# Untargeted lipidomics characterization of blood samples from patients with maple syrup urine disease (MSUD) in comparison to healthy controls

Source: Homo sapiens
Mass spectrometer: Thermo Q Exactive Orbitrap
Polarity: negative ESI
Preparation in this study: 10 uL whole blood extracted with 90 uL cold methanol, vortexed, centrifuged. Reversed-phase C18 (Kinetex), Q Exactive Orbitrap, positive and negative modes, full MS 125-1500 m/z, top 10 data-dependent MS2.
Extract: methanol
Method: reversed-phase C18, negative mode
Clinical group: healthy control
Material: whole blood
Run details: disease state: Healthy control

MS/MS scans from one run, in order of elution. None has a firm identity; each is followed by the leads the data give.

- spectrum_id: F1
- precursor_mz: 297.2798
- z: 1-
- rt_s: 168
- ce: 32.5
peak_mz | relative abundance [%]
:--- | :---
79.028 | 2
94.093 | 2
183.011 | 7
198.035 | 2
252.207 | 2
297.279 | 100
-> Best ion formula, uncertain: C19H37O2-.

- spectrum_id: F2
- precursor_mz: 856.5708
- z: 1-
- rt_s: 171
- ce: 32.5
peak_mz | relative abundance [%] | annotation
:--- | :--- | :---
78.958 | 24 | 
113.096 | 15 | 
152.995 | 30 | C3H6O5P-
219.139 | 15 | C14H19O2-
224.070 | 15 | C7H15NO5P-
255.233 | 100 | C16H31O2-
257.226 | 15 | C19H29-
279.232 | 26 | C18H31O2-
281.248 | 74 | C18H33O2-
293.214 | 51 | C21H27N-•
295.227 | 12 | C18H31O3-
301.217 | 28 | C20H29O2-
319.227 | 62 | C20H31O3-
782.535 | 40 | C43H77NO9P- (loss of C3H6O2)
-> C46H83NO11P-; most likely C44H80NO9P as [M+CH3COO]-. No structure assigned. Confidence 0.76.

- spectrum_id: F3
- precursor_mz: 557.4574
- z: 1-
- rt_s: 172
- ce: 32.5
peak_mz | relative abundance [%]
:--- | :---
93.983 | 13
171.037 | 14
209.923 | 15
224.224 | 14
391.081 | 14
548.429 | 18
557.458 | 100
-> Best ion formula, uncertain: C36H61O4-. A better scan would help confirm this.

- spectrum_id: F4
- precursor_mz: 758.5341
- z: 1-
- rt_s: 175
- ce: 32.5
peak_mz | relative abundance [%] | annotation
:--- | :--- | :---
57.894 | 7 | 
140.010 | 11 | 
152.102 | 8 | 
196.037 | 8 | 
281.249 | 100 | C18H33O2-
295.060 | 8 | 
295.226 | 12 | C18H31O3-
297.243 | 81 | C18H33O3-
311.223 | 27 | C18H31O4-
424.892 | 8 | 
452.410 | 8 | C28H54NO3-
548.971 | 8 | 
740.482 | 8 | 
758.543 | 13 | 
-> Tentatively the lipid PE 36:2;O (C41H78NO9P, [M-H]-). Confidence 0.68.

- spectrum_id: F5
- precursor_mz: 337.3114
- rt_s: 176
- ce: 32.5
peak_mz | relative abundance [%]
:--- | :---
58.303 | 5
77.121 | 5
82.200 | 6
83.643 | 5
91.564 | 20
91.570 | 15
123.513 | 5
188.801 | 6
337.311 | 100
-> Composition C22H41O2-; not identified further. A better scan would help confirm this.

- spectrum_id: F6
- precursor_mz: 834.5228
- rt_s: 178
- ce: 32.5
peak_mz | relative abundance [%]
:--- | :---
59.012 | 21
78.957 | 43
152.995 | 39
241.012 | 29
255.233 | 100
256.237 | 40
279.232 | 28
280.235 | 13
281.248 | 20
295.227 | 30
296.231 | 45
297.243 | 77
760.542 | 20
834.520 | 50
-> Lipid PI 34:2 (C43H79O13P, [M-H]-); chains and positions are not fixed. The selected precursor is its M+1 isotope peak. Confidence 0.93.

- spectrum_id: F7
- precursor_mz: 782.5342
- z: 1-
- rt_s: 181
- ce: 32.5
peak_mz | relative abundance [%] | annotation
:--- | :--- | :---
78.958 | 69 | 
140.010 | 56 | 
196.037 | 42 | C5H11NO5P-
219.175 | 26 | C15H23O-
255.232 | 41 | C16H31O2-
279.233 | 71 | C18H31O2-
281.248 | 100 | C18H33O2-
283.264 | 74 | C18H35O2-
301.218 | 32 | C20H29O2-
317.214 | 44 | C23H27N-•
319.226 | 44 | 
335.223 | 87 | C20H31O4-
464.310 | 61 | 
782.529 | 65 | C43H77NO9P- precursor
-> C43H77NO9P-; most likely C43H78NO9P as [M-H]-. No structure assigned. Likely class: Glycerophospholipids. Confidence 0.88.

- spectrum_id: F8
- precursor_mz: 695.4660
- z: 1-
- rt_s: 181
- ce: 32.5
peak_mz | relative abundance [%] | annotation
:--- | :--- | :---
78.957 | 34 | 
96.968 | 5 | 
152.995 | 57 | 
255.233 | 100 | C16H31O2-
303.234 | 16 | 
391.224 | 12 | C19H36O6P-
409.234 | 5 | C19H38O7P-
-> Probably PA 34:1, C37H71O8P, as [M+Na-2H]-. This ion alone may not settle the call. Confidence 0.79.

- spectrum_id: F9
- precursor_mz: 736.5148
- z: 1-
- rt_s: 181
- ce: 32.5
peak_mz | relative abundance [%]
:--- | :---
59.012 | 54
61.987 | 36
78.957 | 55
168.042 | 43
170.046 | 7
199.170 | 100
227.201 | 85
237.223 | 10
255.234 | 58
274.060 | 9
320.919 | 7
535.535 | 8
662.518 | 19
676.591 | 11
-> Best ion formula, uncertain: C38H75NO10P-. The spectrum may be mixed.

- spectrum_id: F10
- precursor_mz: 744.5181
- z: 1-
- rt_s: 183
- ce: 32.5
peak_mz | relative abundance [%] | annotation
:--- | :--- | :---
76.887 | 7 | 
78.958 | 12 | 
134.994 | 9 | C3H3O6-
152.996 | 9 | C3H6O5P-
157.074 | 8 | 
182.968 | 8 | 
203.233 | 9 | 
255.233 | 43 | C16H31O2-
281.248 | 100 | C18H33O2-
421.730 | 9 | 
-> Best ion formula, uncertain: C40H75NO9P-. Confidence 0.61.
Ranked candidates for C40H76NO9P [M-H]-: CCCCCCCCC=CCCCCCCCC(=O)OC(COC(=O)CCCCCCCCCCCCCCC)COP(=O)(O)OCC(N)C=O, p=0.19; CCCCCCCCCCCC=CCCCCC(=O)OCC(COP(=O)(O)OCCNC(=O)CCCCCCCCCCCCC)OC(=O)CC, p=0.04; not listed, p=0.77

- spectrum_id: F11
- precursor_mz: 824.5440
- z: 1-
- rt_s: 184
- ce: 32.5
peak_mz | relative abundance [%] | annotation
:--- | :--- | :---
69.045 | 6 | 
78.957 | 42 | 
152.995 | 72 | C3H6O5P-
173.942 | 7 | 
269.165 | 7 | 
269.247 | 8 | 
283.264 | 100 | C18H35O2-
297.279 | 7 | C19H37O2-
303.233 | 27 | C20H31O2-
419.256 | 30 | C21H40O6P-
437.266 | 14 | C21H42O7P-
455.207 | 7 | 
696.884 | 8 | 
723.494 | 15 | C41H72O8P- (loss of C4H7NO2)
-> Tentatively the lipid PE 38:5 (C43H76NO8P, [M+CH3COO]-). This ion alone may not settle the call. Confidence 0.68.

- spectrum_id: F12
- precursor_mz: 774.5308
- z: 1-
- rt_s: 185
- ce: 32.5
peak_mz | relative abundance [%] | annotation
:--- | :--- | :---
78.958 | 100 | 
152.995 | 93 | C3H6O5P-
168.042 | 29 | C4H11NO4P-
222.891 | 13 | 
267.233 | 19 | C17H31O2-
269.249 | 96 | C17H33O2-
279.232 | 34 | C18H31O2-
280.236 | 28 | 
281.248 | 68 | C18H33O2-
283.265 | 60 | 
405.241 | 29 | C20H38O6P-
505.923 | 12 | 
687.506 | 19 | 
700.553 | 18 | 
-> Composition C41H77NO10P-; not identified further. A better scan would help confirm this. Confidence 0.97.

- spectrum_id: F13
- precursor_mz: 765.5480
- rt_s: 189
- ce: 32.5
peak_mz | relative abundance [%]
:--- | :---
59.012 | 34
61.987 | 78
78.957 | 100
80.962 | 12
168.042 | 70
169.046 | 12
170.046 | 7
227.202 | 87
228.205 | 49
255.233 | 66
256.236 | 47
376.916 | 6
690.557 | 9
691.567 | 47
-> Best ion formula, uncertain: C40H79NO10P-. The selected precursor is its M+1 isotope peak.

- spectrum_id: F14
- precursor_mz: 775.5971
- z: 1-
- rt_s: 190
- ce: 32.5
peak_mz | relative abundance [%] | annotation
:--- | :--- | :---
59.012 | 10 | 
77.954 | 4 | 
78.957 | 100 | 
152.995 | 6 | 
168.042 | 84 | C4H11NO4P-
281.248 | 45 | C18H33O2-
283.264 | 15 | C18H35O2-
701.561 | 76 | C39H78N2O6P- (loss of C3H6O2)
-> Composition C42H84N2O8P-; not identified further. Confidence 1.00.

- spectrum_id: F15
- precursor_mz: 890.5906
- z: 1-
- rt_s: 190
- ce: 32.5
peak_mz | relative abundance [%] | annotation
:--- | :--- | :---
78.957 | 28 | 
152.995 | 22 | 
168.042 | 17 | C8H8O4-•
281.248 | 100 | C18H33O2-
283.241 | 14 | 
294.849 | 11 | 
303.234 | 31 | 
305.249 | 28 | C20H33O2-
322.402 | 12 | 
327.234 | 56 | 
448.237 | 13 | 
506.320 | 15 | 
561.918 | 11 | 
890.591 | 17 | C48H86NNaO10P- precursor
-> Best ion formula, uncertain: C48H86NNaO10P-. This ion alone may not settle the call. Confidence 0.76.
